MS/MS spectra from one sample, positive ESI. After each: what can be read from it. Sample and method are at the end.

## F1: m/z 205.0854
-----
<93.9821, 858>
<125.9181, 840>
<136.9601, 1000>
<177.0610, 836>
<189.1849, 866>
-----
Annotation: Ion formula probably C12H13O3+. A better scan would help confirm this. RT = 7.4 min

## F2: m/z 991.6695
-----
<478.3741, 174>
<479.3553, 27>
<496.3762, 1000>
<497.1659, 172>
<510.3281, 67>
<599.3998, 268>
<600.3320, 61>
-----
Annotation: Ion formula C48H101N2O14P2+; adduct and structure open. A better scan would help confirm this. RT = 7.4 min

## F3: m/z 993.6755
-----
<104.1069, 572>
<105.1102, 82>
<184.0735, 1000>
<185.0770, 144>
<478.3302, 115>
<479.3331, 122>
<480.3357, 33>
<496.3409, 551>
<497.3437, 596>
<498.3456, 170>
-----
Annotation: Ion formula probably C48H101N2O14P2+. The selected precursor is its M+2 isotope peak. RT = 7.4 min

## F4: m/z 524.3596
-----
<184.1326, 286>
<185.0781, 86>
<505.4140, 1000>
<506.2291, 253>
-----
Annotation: Ion formula probably C26H53NO7P+. The selected precursor is its M+2 isotope peak. RT = 7.6 min

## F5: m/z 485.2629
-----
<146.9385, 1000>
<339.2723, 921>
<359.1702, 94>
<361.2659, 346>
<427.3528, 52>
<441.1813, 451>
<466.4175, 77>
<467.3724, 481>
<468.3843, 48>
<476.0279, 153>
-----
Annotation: Ion formula C23H43NaO7P+; adduct and structure open. A better scan would help confirm this. RT = 7.8 min

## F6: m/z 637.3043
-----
<337.0239, 77> = C11H15O8P2+
<393.0867, 176> = C15H23O8P2+
<469.1181, 48> = C21H27O8P2+
<525.1807, 401> = C25H35O8P2+
<526.1844, 30>
<581.2428, 1000> = C29H43O8P2+ loss of C4H8
<582.2467, 90>
<637.3061, 131> = C33H51O8P2+ precursor
-----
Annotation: Ion formula probably C33H51O8P2+. RT = 7.8 min.
Chance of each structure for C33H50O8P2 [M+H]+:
CC(C)(C)c1ccc(OP2(=O)OCC3(CO2)COP(=O)(Oc2ccc(C(C)(C)C)cc2C(C)(C)C)OC3)c(C(C)(C)C)c1, p=47%
other, p=53%

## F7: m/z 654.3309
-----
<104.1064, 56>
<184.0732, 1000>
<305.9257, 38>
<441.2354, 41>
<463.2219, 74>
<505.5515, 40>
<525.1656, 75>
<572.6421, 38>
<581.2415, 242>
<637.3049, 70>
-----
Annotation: By mass alone: 104.1064 C5H14NO+. RT = 7.8 min

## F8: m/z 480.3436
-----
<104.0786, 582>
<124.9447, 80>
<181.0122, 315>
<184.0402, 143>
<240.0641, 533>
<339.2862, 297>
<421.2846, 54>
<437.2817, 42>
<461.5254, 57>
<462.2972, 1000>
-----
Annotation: Ion formula probably C24H51NO6P+. A better scan would help confirm this. RT = 8.1 min

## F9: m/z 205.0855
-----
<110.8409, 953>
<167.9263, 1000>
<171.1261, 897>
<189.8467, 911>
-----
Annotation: Ion formula probably C12H13O3+. RT = 8.1 min

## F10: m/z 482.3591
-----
<104.1067, 1000> = C5H14NO+
<124.9997, 44> = C2H6O4P+
<184.0733, 229> = C5H15NO4P+
<482.3599, 655> = C24H53NO6P+ precursor
-----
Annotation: Probably LPC O-16:0, C24H52NO6P, as [M+H]+. RT = 8.1 min

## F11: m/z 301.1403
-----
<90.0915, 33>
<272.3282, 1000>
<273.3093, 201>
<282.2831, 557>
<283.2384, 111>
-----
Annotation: Ion formula probably C16H22NaO4+. Much of the strong signal is not assigned to this ion. RT = 8.4 min

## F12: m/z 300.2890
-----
<90.0546, 21>
<272.2949, 640> = C17H38NO+ loss of CO
<282.2792, 278> = C18H36NO+ loss of H2O
<300.2894, 1000> = C18H38NO2+ precursor
-----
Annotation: C18H38NO2+; most likely C18H37NO2 as [M+H]+. No structure assigned. RT = 8.6 min

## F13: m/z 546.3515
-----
<104.1069, 32>
<146.9818, 1000> = C2H5NaO4P+
<341.3052, 704> = C21H41O3+
<363.2871, 35>
<487.2795, 981> = C23H45NaO7P+ loss of C3H9N
<546.3536, 193> = C26H54NNaO7P+ precursor
-----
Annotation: Probably LPC 18:0, C26H54NO7P, as [M+Na]+. RT = 8.6 min

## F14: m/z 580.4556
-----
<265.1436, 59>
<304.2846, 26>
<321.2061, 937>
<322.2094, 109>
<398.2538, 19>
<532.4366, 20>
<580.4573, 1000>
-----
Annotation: Candidate ion formulas, none certain: C34H62NO6+ (85% of fragment height). If C34H62NO6+: peaks explained: 321.2061 C19H29O4+, 265.1436 C15H21O4+. RT = 8.6 min

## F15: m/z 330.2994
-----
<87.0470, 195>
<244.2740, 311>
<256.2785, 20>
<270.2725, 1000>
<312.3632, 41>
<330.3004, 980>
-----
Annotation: Ion formula C19H40NO3+; adduct and structure open. A better scan would help confirm this. RT = 8.7 min

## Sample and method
Sample origin: Homo sapiens
This injection: material: plasma; extract: modified Folch chloroform/methanol; method: LC-MS positive mode, Orbitrap Velos, CSH column
Data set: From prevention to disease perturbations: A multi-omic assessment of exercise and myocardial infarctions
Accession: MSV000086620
